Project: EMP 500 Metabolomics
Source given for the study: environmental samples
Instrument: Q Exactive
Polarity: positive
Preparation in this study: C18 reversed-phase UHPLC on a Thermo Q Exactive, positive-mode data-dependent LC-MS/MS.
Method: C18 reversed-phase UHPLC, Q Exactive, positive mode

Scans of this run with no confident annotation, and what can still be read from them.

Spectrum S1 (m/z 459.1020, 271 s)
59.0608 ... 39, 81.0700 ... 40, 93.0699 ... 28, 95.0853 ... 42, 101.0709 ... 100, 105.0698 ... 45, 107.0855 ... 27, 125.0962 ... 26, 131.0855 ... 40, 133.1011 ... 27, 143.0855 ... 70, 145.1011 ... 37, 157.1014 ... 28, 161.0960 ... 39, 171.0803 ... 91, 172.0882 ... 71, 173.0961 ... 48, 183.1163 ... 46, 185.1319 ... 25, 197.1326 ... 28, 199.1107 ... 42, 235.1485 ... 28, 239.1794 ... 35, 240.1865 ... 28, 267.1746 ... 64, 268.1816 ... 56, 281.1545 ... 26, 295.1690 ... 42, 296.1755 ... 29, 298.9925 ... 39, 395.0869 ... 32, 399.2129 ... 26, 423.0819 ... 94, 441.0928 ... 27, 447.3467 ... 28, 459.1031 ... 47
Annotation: Mass differences fit H2O to 441.0928, 2 H2O to 423.0819, CH2O2 + H2O to 395.0869. Low-mass fragments fit 143.0855 C11H11+, 105.0698 C8H9+, 101.0709 C4H9N2O+. Formula candidates: C21H24BrN4O3+, score 0.13.

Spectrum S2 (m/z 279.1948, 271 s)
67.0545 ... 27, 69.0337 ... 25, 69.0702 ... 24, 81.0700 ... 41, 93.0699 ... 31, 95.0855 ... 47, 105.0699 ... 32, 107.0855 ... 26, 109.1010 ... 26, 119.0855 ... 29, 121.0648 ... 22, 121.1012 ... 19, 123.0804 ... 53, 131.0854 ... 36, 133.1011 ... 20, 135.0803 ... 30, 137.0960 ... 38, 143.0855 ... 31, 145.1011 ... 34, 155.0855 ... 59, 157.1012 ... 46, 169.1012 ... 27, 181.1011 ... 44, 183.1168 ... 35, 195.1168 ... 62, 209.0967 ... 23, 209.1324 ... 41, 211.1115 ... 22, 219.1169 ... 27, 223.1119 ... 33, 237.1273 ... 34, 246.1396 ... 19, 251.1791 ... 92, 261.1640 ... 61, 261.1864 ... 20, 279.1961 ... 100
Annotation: Ion formula probably C17H27O3+. Confidence 0.76.

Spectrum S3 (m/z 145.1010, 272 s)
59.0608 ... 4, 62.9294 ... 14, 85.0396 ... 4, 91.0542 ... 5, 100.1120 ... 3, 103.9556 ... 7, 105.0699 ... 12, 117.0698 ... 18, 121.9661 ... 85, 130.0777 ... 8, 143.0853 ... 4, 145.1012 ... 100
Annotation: Mass differences fit C2H4 to 117.0698. Ion formula probably C11H13+. May be an in-source fragment.

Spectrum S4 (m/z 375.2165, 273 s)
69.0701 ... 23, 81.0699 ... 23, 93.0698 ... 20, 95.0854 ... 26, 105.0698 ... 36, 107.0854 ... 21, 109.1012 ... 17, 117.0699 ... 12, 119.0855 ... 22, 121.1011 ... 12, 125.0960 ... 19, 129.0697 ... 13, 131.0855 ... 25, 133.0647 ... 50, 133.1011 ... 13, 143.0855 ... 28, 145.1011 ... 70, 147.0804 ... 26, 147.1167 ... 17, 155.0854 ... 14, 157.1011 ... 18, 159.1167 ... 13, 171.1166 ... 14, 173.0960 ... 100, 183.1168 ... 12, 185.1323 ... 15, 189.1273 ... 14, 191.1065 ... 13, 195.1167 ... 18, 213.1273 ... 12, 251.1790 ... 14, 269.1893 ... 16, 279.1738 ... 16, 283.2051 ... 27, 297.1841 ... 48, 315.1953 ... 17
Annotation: Mass differences fit C2H4O2 to 315.1953. Main product ions: 297.1841 C20H25O2+, 173.0960 C12H13O+, 145.1011 C11H13+, 133.0647 C9H9O+. C22H31O5+; most likely C22H30O5 as [M+H]+. No structure assigned. Confidence 0.87.
Candidates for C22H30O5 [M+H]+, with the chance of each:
CC(=O)OC1OC(=O)C(CCC=C(C)C)C2CCC(C)=CCC=C(C=O)C12, p=25%
none of these, p=75%

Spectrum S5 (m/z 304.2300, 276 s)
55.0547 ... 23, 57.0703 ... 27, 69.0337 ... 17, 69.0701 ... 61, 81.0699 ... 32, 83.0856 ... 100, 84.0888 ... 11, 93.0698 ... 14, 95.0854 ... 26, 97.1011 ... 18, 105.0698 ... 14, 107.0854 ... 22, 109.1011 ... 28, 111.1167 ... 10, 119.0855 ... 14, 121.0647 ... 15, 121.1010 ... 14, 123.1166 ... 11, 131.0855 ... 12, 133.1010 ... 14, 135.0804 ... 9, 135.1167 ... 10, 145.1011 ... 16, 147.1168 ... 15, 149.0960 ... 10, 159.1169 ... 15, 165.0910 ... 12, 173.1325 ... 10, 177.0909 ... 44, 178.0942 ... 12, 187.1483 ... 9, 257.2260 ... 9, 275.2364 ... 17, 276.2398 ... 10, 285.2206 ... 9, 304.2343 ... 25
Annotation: Low-mass fragments fit 83.0856 C6H11+, 81.0699 C6H9+, 69.0701 C5H9+.

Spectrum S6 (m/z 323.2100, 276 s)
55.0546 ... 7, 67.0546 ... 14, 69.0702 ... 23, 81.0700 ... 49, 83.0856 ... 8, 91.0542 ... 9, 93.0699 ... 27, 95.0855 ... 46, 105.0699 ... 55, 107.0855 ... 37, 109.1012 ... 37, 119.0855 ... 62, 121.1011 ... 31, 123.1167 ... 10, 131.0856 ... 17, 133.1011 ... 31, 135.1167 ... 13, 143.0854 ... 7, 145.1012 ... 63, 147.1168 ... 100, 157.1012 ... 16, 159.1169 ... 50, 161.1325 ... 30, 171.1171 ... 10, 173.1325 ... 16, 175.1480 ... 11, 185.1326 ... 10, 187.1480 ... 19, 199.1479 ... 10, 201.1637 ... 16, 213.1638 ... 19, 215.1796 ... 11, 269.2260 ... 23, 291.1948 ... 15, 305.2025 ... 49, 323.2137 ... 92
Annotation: Low-mass fragments fit 147.1168 C11H15+, 145.1012 C11H13+, 119.0855 C9H11+. Formula candidates: C21H27N2O+, score 0.80. If right, neutral C21H26N2O, [M+H]+.

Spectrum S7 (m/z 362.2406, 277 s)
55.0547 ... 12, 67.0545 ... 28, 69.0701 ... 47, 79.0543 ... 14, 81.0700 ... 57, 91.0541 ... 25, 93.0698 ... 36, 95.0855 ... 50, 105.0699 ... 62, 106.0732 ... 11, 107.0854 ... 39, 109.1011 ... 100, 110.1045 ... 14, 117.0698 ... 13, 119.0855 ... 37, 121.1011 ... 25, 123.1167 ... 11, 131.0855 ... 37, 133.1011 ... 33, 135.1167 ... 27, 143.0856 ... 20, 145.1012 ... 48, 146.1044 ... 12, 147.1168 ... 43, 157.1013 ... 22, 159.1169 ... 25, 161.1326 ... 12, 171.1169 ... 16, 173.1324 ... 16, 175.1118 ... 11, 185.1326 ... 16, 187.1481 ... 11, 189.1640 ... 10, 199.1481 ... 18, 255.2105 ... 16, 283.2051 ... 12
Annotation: Low-mass fragments fit 109.1011 C8H13+, 105.0699 C8H9+, 81.0700 C6H9+.

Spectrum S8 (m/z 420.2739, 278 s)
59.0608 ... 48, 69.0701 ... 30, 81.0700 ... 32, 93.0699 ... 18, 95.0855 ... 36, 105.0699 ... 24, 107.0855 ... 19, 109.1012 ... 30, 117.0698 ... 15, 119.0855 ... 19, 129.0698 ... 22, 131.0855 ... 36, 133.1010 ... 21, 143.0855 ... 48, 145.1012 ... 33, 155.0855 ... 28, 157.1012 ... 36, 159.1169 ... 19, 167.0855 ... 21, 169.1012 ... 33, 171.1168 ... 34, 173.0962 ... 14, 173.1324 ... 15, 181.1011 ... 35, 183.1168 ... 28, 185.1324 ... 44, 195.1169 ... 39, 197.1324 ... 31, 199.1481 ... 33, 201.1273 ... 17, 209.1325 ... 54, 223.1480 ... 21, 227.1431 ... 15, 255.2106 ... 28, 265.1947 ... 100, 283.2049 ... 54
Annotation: C24H38NO5+; most likely C24H34O5 as [M+NH4]+. No structure assigned. Confidence 0.99.
